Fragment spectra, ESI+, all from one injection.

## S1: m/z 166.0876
79.056 47 [C6H7+ (piece *c1ccccc1)]
84.962 64
91.055 120 [C7H7+ benzyl/tropylium]
93.071 82 [C7H9+ (piece *Cc1ccccc1)]
103.055 844 [C8H7+]
104.059 86
107.050 47 [C7H7O+]
120.082 999 [C8H10N+ phenylalanine immonium]
121.086 103
Result: Likely Phenylalanine, NC(Cc1ccccc1)C(=O)O (C9H11NO2, [M+H]+). Class: Carboxylic acids and derivatives. A better scan would help confirm this. Estimated probability 0.83. tR 0.5 min.
Ranked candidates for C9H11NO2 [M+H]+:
  83% Phenylalanine, NC(Cc1ccccc1)C(=O)O
  17% something else

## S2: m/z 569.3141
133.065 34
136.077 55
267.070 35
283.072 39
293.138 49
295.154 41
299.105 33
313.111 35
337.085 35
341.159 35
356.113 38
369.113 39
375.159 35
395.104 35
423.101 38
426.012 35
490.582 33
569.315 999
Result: Best ion formula, uncertain: C24H50NaO13+. Another ion of the same compound would help confirm this. tR 3.4 min.

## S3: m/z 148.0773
91.055 56 [C7H7+]
93.058 63
103.056 186 [C8H7+]
104.051 395 [C7H6N+]
105.035 171 [C7H5O+]
105.053 77
120.081 176 [C8H10N+]
130.067 392 [C9H8N+]
131.072 73
133.053 999
134.057 96
148.076 201 [C9H10NO+ precursor]
Result: [M+H]+ of C9H9NO; best candidate, uncertain: 3-methyl-2-oxindole, CC1C(O)=Nc2ccccc21. Estimated probability 0.64. tR 3.5 min.
Ranked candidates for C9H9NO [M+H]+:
  64% 3-methyl-2-oxindole, CC1C(O)=Nc2ccccc21
  6% 2-methyl-1H-indol-3-ol, Cc1[nH]c2ccccc2c1O
  30% something else

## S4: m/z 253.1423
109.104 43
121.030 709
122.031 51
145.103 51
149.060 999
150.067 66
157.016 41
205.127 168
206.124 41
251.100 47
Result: Ion formula C12H22NaO4+; adduct and structure open. Another ion of the same compound would help confirm this. tR 4.8 min.

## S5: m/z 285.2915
95.087 70 [C7H11+]
109.103 133 [C8H13+]
113.061 93
123.120 47
157.017 69
161.099 50
183.173 76
240.233 999 [C15H30NO+]
241.236 154
Result: Likely N-[3-(Dimethylamino)propyl]dodecanamide, CCCCCCCCCCCC(=O)NCCCN(C)C or a close isomer (C17H36N2O, [M+H]+). Class: Fatty Acyls. Estimated probability 0.88. tR 5.3 min.
Ranked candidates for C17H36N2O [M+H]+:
  88% N-[3-(Dimethylamino)propyl]dodecanamide, CCCCCCCCCCCC(=O)NCCCN(C)C
  12% something else

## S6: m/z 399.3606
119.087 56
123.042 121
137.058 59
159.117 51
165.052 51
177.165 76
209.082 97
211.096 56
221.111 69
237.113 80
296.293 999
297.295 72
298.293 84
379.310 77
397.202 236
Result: Best ion formula, uncertain: C23H47N2O3+. tR 6.5 min.

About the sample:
Source: Rhinoceros unicornis
MS platform: maXis
Study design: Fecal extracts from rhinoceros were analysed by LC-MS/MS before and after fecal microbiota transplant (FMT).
Material: feces
Method: maXis C18 UHPLC positive
Extract: methanol
Dataset: SD Zoo - Rhino FMT - Maxis
Tags: Rhino, fecal
Accession: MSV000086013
